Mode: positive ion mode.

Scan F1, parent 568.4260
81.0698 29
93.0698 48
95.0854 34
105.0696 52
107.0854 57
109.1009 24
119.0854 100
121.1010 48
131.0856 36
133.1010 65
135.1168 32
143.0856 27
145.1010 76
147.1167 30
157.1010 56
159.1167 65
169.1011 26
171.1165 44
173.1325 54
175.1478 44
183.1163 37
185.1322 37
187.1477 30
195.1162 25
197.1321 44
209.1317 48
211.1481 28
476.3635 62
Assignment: Small ions: 173.1325 C13H17+, 171.1165 C13H15+, 169.1011 C13H13+, 159.1167 C12H15+, 157.1010 C12H13+, 147.1167 C11H15+, 143.0856 C11H11+, 135.1168 C10H15+, 131.0856 C10H11+, 121.1010 C9H13+, 119.0854 C9H11+, 109.1009 C8H13+, 107.0854 C8H11+, 105.0696 C8H9+, 95.0854 C7H11+, 93.0698 C7H9+, 81.0698 C6H9+. Observed at 712 s.

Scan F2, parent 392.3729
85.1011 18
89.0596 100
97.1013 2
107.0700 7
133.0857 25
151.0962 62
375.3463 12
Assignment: Small ions: 151.0962 C6H15O4+, 107.0700 C4H11O3+, 89.0596 C4H9O2+, 85.1011 C6H13+. Commonly read as 89.0596 (polyethylene glycol unit), though other structures fit. Observed at 713 s.

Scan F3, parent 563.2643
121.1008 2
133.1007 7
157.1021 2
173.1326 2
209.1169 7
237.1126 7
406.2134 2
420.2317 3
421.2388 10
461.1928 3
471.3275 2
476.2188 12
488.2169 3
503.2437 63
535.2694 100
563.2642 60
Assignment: Unknown. Observed at 720 s.

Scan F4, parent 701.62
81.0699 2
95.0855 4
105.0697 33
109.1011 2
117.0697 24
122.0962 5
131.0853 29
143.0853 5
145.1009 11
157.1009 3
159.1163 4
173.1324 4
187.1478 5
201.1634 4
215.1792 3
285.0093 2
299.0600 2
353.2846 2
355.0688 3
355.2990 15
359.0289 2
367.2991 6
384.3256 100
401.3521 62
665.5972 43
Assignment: Small ions: 131.0853 C10H11+, 117.0697 C9H9+, 105.0697 C8H9+. Observed at 722 s.

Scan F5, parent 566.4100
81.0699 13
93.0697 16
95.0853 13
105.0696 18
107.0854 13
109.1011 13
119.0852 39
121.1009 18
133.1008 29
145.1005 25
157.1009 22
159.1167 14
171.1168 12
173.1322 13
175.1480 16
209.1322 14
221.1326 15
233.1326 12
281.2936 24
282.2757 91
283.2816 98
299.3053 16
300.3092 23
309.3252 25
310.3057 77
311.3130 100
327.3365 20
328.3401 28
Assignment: Small ions: 173.1322 C13H17+, 171.1168 C13H15+, 159.1167 C12H15+, 157.1009 C12H13+, 121.1009 C9H13+, 119.0852 C9H11+, 109.1011 C8H13+, 107.0854 C8H11+, 105.0696 C8H9+, 95.0853 C7H11+, 93.0697 C7H9+, 81.0699 C6H9+. Observed at 722 s.

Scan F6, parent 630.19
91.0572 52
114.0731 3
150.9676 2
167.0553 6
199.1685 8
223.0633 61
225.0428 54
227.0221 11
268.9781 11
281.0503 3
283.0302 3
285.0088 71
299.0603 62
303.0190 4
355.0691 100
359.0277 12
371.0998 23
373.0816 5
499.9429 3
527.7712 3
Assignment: Likely siloxane background ion. Observed at 725 s.

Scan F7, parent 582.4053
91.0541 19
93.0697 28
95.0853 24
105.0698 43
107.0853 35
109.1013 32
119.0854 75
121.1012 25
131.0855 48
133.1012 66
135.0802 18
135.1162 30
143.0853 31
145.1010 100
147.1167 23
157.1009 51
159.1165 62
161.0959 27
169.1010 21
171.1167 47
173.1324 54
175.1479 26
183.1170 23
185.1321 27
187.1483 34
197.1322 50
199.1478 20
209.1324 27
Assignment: Small ions: 173.1324 C13H17+, 171.1167 C13H15+, 169.1010 C13H13+, 159.1165 C12H15+, 157.1009 C12H13+, 147.1167 C11H15+, 143.0853 C11H11+, 135.1162 C10H15+, 135.0802 C9H11O+, 131.0855 C10H11+, 121.1012 C9H13+, 119.0854 C9H11+, 109.1013 C8H13+, 107.0853 C8H11+, 105.0698 C8H9+, 95.0853 C7H11+, 93.0697 C7H9+, 91.0541 C7H7+. Commonly read as 91.0541 (benzyl or tropylium), though other structures fit. Observed at 730 s.

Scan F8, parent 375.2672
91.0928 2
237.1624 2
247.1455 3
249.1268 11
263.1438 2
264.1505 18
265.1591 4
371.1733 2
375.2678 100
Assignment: No confident match or formula. Observed at 730 s.

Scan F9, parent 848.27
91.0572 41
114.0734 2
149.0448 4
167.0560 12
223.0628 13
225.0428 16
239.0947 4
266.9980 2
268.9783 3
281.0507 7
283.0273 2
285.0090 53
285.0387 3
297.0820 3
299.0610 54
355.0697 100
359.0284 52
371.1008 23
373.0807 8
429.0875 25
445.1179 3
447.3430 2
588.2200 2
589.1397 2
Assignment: Likely siloxane background ion. Observed at 732 s.

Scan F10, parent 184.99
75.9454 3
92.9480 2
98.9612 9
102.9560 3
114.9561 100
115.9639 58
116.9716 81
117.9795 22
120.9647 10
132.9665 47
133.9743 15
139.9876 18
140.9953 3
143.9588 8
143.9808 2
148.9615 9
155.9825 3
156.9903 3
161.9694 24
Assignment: Likely inorganic or metal-containing ion. Observed at 733 s.

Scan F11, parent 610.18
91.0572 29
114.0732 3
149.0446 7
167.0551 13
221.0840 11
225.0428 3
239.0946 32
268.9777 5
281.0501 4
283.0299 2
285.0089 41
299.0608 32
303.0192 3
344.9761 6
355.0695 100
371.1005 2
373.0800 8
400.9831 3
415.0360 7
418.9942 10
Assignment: Likely siloxane background ion. Observed at 735 s.

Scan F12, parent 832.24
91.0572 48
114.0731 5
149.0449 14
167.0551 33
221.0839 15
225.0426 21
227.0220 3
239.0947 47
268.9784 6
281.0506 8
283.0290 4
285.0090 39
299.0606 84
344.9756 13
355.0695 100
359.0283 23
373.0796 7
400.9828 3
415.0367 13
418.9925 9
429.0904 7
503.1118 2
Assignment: Likely siloxane background ion. Observed at 737 s.

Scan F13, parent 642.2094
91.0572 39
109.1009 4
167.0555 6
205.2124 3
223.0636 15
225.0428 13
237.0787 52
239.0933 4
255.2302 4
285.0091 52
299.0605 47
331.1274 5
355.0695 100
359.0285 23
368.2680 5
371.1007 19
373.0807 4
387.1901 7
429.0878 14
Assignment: Likely siloxane background ion. Observed at 742 s.

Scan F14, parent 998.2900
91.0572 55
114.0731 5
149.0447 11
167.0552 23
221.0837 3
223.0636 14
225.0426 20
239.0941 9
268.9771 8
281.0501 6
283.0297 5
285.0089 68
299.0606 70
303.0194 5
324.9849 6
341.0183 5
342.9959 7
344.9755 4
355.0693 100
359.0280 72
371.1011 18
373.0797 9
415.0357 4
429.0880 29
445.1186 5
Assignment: Likely siloxane background ion. Observed at 747 s.

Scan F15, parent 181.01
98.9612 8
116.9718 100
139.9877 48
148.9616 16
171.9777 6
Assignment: Likely inorganic or metal-containing ion. Observed at 755 s.

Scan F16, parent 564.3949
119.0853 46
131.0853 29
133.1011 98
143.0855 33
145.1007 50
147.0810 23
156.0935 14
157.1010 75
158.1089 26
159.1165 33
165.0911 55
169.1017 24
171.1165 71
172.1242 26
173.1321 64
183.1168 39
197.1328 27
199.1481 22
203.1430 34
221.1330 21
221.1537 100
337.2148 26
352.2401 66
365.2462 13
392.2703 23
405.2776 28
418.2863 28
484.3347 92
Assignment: Small ions: 173.1321 C13H17+, 171.1165 C13H15+, 165.0911 C10H13O2+, 159.1165 C12H15+, 157.1010 C12H13+, 143.0855 C11H11+, 131.0853 C10H11+, 119.0853 C9H11+. Observed at 759 s.

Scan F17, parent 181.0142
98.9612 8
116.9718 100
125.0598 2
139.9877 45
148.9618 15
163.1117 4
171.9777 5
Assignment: Likely inorganic or metal-containing ion. Observed at 760 s.

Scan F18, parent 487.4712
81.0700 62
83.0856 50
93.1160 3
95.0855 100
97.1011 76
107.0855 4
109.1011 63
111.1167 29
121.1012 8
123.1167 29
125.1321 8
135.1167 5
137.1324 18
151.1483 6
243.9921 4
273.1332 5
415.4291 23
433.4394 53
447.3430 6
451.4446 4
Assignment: Small ions: 151.1483 C11H19+, 137.1324 C10H17+, 135.1167 C10H15+, 125.1321 C9H17+, 123.1167 C9H15+, 121.1012 C9H13+, 111.1167 C8H15+, 109.1011 C8H13+, 97.1011 C7H13+, 95.0855 C7H11+, 83.0856 C6H11+, 81.0700 C6H9+. Observed at 760 s.

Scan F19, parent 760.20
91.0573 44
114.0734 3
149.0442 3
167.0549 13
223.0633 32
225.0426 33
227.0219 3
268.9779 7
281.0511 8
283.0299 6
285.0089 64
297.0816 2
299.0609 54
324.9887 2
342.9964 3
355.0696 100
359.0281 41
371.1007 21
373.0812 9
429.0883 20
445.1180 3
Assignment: Likely siloxane background ion. Observed at 764 s.
